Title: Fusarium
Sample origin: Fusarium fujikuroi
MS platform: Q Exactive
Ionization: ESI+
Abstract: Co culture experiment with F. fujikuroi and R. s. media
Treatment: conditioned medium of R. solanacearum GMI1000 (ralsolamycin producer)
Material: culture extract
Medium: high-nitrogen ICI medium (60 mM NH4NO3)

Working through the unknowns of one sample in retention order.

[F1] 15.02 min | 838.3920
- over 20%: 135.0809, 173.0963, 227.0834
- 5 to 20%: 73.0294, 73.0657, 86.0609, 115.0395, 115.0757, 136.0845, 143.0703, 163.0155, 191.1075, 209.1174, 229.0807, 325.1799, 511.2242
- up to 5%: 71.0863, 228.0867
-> Low-mass fragments fit 135.0809 C9H11O+, 115.0757 C6H11O2+, 115.0395 C5H7O3+, 86.0609 C4H8NO+, 73.0657 C4H9O+.

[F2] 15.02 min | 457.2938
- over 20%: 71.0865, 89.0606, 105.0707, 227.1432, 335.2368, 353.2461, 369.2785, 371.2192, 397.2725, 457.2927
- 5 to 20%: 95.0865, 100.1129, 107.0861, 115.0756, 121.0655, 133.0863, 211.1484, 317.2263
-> Low-mass fragments fit 133.0863 C6H13O3+, 121.0655 C8H9O+, 115.0756 C6H11O2+, 107.0861 C8H11+, 105.0707 C8H9+, 100.1129 C6H14N+, 95.0865 C7H11+, 89.0606 C4H9O2+.

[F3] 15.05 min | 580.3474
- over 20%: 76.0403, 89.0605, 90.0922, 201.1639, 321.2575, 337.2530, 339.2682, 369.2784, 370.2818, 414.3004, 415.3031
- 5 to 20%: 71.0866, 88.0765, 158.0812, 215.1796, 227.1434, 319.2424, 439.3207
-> Tentative composition C31H50NO9+.
Peak formulas, by exact mass: 71.0866 C5H11+; 158.0812 C7H12NO3+; 201.1639 C15H21+; 215.1796 C16H23+; 227.1434 C16H19O+; 321.2575 C24H33+; 337.2530 C24H33O+; 339.2682 C24H35O+; 369.2784 C25H37O2+; 414.3004 C26H40NO3+; 439.3207 C29H43O3+

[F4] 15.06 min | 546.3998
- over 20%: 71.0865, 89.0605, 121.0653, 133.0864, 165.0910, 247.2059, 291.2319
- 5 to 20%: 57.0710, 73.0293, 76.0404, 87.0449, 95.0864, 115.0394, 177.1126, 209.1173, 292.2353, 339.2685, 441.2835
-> [M+NH4]+ of C29H52O8; a weak lead is CCCCCCCCCc1ccc(OCCOCCOCCOCCOCCOCCOCCO)cc1 or something close to it. Likely class: Phenol ethers.
Candidates for C29H52O8 [M+NH4]+, with the chance of each: CCCCCCCCCc1ccc(OCCOCCOCCOCCOCCOCCOCCO)cc1 0.41; CCCCCCC(C)(C)c1ccc(OCCOCCOCCOCCOCCOCCOCCO)cc1 0.06; CCC(C)CCC(CC)c1ccc(OCCOCCOCCOCCOCCOCCOCCO)cc1 0.05; CC(C)CCCCCCc1ccc(OCCOCCOCCOCCOCCOCCOCCO)cc1 0.03; other 0.45
Peak formulas, by exact mass: 57.0710 C4H9+; 71.0865 C5H11+; 73.0293 C3H5O2+; 87.0449 C4H7O2+; 95.0864 C7H11+; 115.0394 C5H7O3+; 121.0653 C8H9O+; 165.0910 C10H13O2+; 209.1173 C12H17O3+; 247.2059 C17H27O+; 291.2319 C19H31O2+

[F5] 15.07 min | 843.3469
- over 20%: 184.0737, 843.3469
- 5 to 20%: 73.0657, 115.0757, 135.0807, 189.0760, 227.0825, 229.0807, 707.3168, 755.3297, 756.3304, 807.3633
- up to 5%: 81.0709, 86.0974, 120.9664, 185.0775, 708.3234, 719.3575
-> Low-mass fragments fit 135.0807 C9H11O+, 115.0757 C6H11O2+, 73.0657 C4H9O+.

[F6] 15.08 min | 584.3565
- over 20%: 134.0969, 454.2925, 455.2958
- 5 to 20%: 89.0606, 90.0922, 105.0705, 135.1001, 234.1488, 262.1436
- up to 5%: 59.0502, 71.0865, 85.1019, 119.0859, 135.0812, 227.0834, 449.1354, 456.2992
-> Ion C32H51NNaO7+, likely [M+Na]+ of C32H51NO7; structure open. This ion alone may not settle the call.
Peak formulas, by exact mass: 90.0922 C4H12NO+; 105.0705 C8H9+; 134.0969 C9H12N+; 234.1488 C14H20NO2+; 262.1436 C15H20NO3+; 454.2925 C26H41NNaO4+

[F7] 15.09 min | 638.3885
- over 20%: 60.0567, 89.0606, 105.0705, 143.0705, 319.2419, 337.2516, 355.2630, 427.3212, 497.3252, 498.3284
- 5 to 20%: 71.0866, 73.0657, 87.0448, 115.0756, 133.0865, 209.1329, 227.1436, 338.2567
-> Low-mass fragments fit 133.0865 C6H13O3+, 115.0756 C6H11O2+, 105.0705 C8H9+, 89.0606 C4H9O2+, 87.0448 C4H7O2+, 73.0657 C4H9O+.

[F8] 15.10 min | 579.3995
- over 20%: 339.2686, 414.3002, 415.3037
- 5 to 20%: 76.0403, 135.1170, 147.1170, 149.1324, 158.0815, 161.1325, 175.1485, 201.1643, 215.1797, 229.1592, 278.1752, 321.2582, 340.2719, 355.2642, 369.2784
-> Ion C32H55N2O7+, likely [M+NH4]+ of C32H51NO7; structure open.
Peak formulas, by exact mass: 76.0403 C2H6NO2+; 135.1170 C10H15+; 147.1170 C11H15+; 149.1324 C11H17+; 158.0815 C7H12NO3+; 161.1325 C12H17+; 175.1485 C13H19+; 201.1643 C15H21+; 215.1797 C16H23+; 229.1592 C16H21O+; 278.1752 C16H24NO3+; 339.2686 C24H35O+; 355.2642 C24H35O2+; 369.2784 C25H37O2+; 414.3002 C26H40NO3+

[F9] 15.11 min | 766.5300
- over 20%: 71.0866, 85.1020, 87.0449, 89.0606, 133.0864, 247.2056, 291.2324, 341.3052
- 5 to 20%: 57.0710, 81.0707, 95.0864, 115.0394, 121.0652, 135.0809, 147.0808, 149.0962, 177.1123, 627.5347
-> [M+NH4]+ of C39H72O13; a weak lead is CCCCCCCCCc1ccc(OCCOCCOCCOCCOCCOCCOCCOCCOCCOCCOCCOCCO)cc1 or something close to it.
Candidates for C39H72O13 [M+NH4]+, with the chance of each: CCCCCCCCCc1ccc(OCCOCCOCCOCCOCCOCCOCCOCCOCCOCCOCCOCCO)cc1 0.34; CCCCCCC(C)(C)c1ccc(OCCOCCOCCOCCOCCOCCOCCOCCOCCOCCOCCOCCO)cc1 0.10; CCC(C)CCC(CC)c1ccc(OCCOCCOCCOCCOCCOCCOCCOCCOCCOCCOCCOCCO)cc1 0.06; CCCCC(CCCC)c1ccc(OCCOCCOCCOCCOCCOCCOCCOCCOCCOCCOCCOCCO)cc1 0.03; other 0.47
Peak formulas, by exact mass: 57.0710 C4H9+; 71.0866 C5H11+; 81.0707 C6H9+; 85.1020 C6H13+; 87.0449 C4H7O2+; 89.0606 C4H9O2+; 95.0864 C7H11+; 115.0394 C5H7O3+; 121.0652 C8H9O+; 133.0864 C6H13O3+; 135.0809 C9H11O+; 147.0808 C10H11O+; 149.0962 C10H13O+; 177.1123 C8H17O4+; 247.2056 C17H27O+; 291.2324 C19H31O2+; 341.3052 C21H41O3+

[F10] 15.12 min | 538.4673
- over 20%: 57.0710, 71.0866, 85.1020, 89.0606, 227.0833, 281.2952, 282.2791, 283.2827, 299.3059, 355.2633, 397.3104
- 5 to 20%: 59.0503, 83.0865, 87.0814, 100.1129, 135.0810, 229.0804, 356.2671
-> Tentative composition C29H64NO7+. This spectrum alone may not be enough to confirm it.
Peak formulas, by exact mass: 57.0710 C4H9+; 59.0503 C3H7O+; 71.0866 C5H11+; 83.0865 C6H11+; 85.1020 C6H13+; 87.0814 C5H11O+; 135.0810 C9H11O+; 282.2791 C18H36NO+

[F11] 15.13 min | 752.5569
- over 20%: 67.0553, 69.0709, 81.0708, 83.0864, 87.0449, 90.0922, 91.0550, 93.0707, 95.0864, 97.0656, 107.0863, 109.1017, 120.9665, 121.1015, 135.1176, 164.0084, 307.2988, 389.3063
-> Tentative composition C43H79NO7P+. A better scan would help confirm this.
Peak formulas, by exact mass: 67.0553 C5H7+; 69.0709 C5H9+; 81.0708 C6H9+; 83.0864 C6H11+; 87.0449 C4H7O2+; 90.0922 C4H12NO+; 91.0550 C7H7+; 93.0707 C7H9+; 95.0864 C7H11+; 97.0656 C6H9O+; 107.0863 C8H11+; 109.1017 C8H13+; 121.1015 C9H13+; 135.1176 C10H15+; 389.3063 C25H41O3+

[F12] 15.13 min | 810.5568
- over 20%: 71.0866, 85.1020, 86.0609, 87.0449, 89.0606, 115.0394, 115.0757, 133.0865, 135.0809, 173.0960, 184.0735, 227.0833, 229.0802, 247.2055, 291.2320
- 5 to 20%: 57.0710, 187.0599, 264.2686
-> Low-mass fragments fit 135.0809 C9H11O+, 133.0865 C6H13O3+, 115.0757 C6H11O2+, 115.0394 C5H7O3+, 89.0606 C4H9O2+, 87.0449 C4H7O2+, 86.0609 C4H8NO+, 85.1020 C6H13+.

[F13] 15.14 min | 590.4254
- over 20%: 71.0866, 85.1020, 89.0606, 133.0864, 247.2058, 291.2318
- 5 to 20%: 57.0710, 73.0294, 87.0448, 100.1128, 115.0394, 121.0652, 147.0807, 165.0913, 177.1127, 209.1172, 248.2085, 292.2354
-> [M+NH4]+ of C31H56O9; a weak lead is CCCCCCCCCc1ccc(OCCOCCOCCOCCOCCOCCOCCOCCO)cc1 or something close to it.
Candidates for C31H56O9 [M+NH4]+, with the chance of each: CCCCCCCCCc1ccc(OCCOCCOCCOCCOCCOCCOCCOCCO)cc1 0.42; CCCCCCC(C)(C)c1ccc(OCCOCCOCCOCCOCCOCCOCCOCCO)cc1 0.07; CCC(C)CCC(CC)c1ccc(OCCOCCOCCOCCOCCOCCOCCOCCO)cc1 0.03; other 0.48
Peak formulas, by exact mass: 57.0710 C4H9+; 71.0866 C5H11+; 73.0294 C3H5O2+; 85.1020 C6H13+; 87.0448 C4H7O2+; 115.0394 C5H7O3+; 121.0652 C8H9O+; 147.0807 C10H11O+; 165.0913 C10H13O2+; 209.1172 C12H17O3+; 247.2058 C17H27O+; 291.2318 C19H31O2+

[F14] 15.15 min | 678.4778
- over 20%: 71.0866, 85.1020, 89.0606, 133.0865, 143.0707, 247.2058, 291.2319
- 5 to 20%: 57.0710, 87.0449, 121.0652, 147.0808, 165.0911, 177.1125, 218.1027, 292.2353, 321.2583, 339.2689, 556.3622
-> [M+NH4]+ of C35H64O11; a weak lead is CC(C)CCCCCCc1ccc(OCCOCCOCCOCCOCCOCCOCCOCCOCCOCCO)cc1 or something close to it. Likely class: Phenol ethers.
Candidates for C35H64O11 [M+NH4]+, with the chance of each: CCCCCCCCCc1ccc(OCCOCCOCCOCCOCCOCCOCCOCCOCCOCCO)cc1 0.29; CCCCCCC(C)(C)c1ccc(OCCOCCOCCOCCOCCOCCOCCOCCOCCOCCO)cc1 0.14; CC(C)C(C)CC(C)(C)c1ccc(OCCOCCOCCOCCOCCOCCOCCOCCOCCOCCO)cc1 0.06; CC(C)CCCCCCc1ccc(OCCOCCOCCOCCOCCOCCOCCOCCOCCOCCO)cc1 0.03; other 0.48
Peak formulas, by exact mass: 57.0710 C4H9+; 71.0866 C5H11+; 85.1020 C6H13+; 87.0449 C4H7O2+; 89.0606 C4H9O2+; 121.0652 C8H9O+; 133.0865 C6H13O3+; 147.0808 C10H11O+; 165.0911 C10H13O2+; 177.1125 C8H17O4+; 218.1027 C9H16NO5+; 247.2058 C17H27O+; 291.2319 C19H31O2+; 321.2583 C24H33+; 339.2689 C24H35O+

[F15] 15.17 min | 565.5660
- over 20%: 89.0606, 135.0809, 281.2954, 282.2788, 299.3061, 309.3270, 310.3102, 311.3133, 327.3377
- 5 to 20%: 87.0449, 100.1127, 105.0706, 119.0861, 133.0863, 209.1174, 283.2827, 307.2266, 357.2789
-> Ion formula C36H73N2O2+; adduct and structure open.
Peak formulas, by exact mass: 87.0449 C4H7O2+; 100.1127 C6H14N+; 105.0706 C8H9+; 119.0861 C9H11+; 135.0809 C9H11O+; 281.2954 C18H37N2+; 299.3061 C18H39N2O+; 309.3270 C20H41N2+; 310.3102 C20H40NO+; 327.3377 C20H43N2O+
